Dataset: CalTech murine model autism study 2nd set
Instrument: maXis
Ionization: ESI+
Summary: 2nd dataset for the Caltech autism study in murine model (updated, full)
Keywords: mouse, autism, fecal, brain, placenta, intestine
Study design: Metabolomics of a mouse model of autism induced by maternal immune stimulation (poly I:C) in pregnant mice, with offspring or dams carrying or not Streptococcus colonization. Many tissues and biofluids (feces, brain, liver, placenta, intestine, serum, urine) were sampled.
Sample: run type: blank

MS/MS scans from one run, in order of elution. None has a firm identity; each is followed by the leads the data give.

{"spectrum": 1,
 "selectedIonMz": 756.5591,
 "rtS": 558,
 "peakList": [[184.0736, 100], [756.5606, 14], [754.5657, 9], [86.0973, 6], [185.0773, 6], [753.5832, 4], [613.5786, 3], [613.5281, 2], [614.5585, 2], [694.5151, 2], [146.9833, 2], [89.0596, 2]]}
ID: C42H79NO8P+; most likely C42H78NO8P as [M+H]+. No structure assigned. Estimated probability 0.89.
Peak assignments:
756.5606: precursor
184.0736: C5H15NO4P+
86.0973: C5H12N+

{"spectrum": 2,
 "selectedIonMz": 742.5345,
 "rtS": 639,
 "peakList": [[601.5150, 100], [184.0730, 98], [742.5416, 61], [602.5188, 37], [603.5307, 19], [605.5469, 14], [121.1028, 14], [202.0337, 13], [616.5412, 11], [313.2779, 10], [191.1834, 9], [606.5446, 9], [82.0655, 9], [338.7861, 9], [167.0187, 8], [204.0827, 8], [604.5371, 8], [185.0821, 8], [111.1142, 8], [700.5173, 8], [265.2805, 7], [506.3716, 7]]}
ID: Best ion formula, uncertain: C41H77NO8P+. Likely class: Glycerophospholipids. Estimated probability 0.75.
Peak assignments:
742.5416: precursor
606.5446: C38H72NO4+
313.2779: C22H35N+•
204.0827: C15H10N+
185.0821: C9H13O4+
184.0730: C5H15NO4P+
82.0655: C5H8N+

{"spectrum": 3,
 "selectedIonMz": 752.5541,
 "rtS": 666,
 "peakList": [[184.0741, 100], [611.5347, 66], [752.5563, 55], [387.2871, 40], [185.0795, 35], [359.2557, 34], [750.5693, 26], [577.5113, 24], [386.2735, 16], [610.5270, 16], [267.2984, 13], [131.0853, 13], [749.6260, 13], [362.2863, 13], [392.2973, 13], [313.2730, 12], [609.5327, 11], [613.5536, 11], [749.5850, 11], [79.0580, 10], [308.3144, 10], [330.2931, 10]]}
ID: Best ion formula, uncertain: C43H79NO7P+. A better scan would help confirm this. Estimated probability 0.73.
Peak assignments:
752.5563: precursor
613.5536: C41H73O3+
392.2973: C27H38NO+
387.2871: C25H39O3+
362.2863: C26H36N+
313.2730: C19H37O3+
184.0741: C5H15NO4P+
131.0853: C10H11+

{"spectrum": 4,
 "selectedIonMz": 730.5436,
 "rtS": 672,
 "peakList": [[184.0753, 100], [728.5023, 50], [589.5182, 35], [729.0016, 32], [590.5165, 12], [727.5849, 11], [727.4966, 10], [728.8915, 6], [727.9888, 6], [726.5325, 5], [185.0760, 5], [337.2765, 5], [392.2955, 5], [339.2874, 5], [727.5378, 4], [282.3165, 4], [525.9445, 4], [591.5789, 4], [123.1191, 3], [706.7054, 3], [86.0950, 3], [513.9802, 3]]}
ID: Best ion formula, uncertain: C40H77NO8P+. Likely class: Glycerophospholipids. Estimated probability 0.58.
Peak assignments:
590.5165: C37H68NO4+
589.5182: C38H69O4+
339.2874: C21H39O3+
184.0753: C12H10NO+

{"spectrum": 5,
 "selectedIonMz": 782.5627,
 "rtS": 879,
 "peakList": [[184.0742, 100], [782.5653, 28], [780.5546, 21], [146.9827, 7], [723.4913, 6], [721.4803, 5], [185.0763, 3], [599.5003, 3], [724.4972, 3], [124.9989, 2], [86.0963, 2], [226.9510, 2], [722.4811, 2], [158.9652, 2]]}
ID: Best ion formula, uncertain: C42H82NNaO8P+. Another ion of the same compound would help confirm this. Estimated probability 0.86.
Peak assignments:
782.5653: precursor
723.4913: C39H73NaO8P+ (C3H9N lost)
146.9827: C2H5NaO4P+
